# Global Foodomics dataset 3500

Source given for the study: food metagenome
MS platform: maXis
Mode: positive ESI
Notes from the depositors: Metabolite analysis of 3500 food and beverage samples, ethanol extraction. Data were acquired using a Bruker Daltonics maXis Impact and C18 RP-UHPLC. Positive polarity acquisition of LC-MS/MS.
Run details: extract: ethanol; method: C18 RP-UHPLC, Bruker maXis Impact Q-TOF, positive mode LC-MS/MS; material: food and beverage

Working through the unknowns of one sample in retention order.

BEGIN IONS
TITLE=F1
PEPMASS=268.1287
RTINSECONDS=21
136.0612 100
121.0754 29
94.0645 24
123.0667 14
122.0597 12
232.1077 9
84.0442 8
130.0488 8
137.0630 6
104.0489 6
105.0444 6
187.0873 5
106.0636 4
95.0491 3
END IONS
Tentative formulas, best first: C12H18N3O4+ (93% of fragment height). Fragments with one fitting formula: 104.0489 C7H6N+, 84.0442 C4H6NO+.

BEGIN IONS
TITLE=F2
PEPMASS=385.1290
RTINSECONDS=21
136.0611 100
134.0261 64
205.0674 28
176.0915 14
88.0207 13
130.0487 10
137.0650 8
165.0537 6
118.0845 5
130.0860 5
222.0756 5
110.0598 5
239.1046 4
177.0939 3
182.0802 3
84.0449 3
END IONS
[M+H]+ of C14H20N6O5S, probably S-adenosylhomocysteine, Nc1ncnc2c1ncn2C1OC(CSCCC(N)C(=O)O)C(O)C1O. Confidence 0.86.
Annotated peaks: m/z 134.0261 C4H8NO2S+ (*SCCC(N)C(=O)O) | m/z 130.0860 C6H12NO2+ | m/z 130.0487 C5H8NO3+ | m/z 110.0598 C6H8NO+ | m/z 88.0207 C3H6NS+
Structure candidates for C14H20N6O5S [M+H]+, most likely first: S-adenosylhomocysteine, Nc1ncnc2c1ncn2C1OC(CSCCC(N)C(=O)O)C(O)C1O, p=86% | not listed, p=14%

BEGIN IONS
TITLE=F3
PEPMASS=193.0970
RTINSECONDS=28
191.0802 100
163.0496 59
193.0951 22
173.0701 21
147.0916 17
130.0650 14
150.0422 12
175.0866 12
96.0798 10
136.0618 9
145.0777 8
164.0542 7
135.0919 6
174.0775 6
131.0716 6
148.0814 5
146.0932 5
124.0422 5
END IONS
Ion C10H13N2O2+, likely [M+H]+ of C10H12N2O2; structure open. Confidence 0.86.
Annotated peaks: m/z 193.0951 precursor | m/z 175.0866 C10H11N2O+ (loss of H2O) | m/z 163.0496 C8H7N2O2+ (loss of C2H6) | m/z 147.0916 C9H11N2+ (loss of CH2O2) | m/z 135.0919 C8H11N2+ (loss of C2H2O2) | m/z 130.0650 C9H8N+ (loss of CH5NO2) | m/z 96.0798 C6H10N+ (loss of C4H3NO2)
Structure candidates for C10H12N2O2 [M+H]+, most likely first: 2,5-bis(aziridin-1-yl)benzene-1,4-diol, Oc1cc(N2CC2)c(O)cc1N1CC1, p=10% | 6-pyrrolidin-1-ylpyridine-3-carboxylic acid, O=C(O)c1ccc(N2CCCC2)nc1, p=7% | 5-pyrrolidin-1-ylpyridine-3-carboxylic acid, O=C(O)c1cncc(N2CCCC2)c1, p=4% | not listed, p=79%
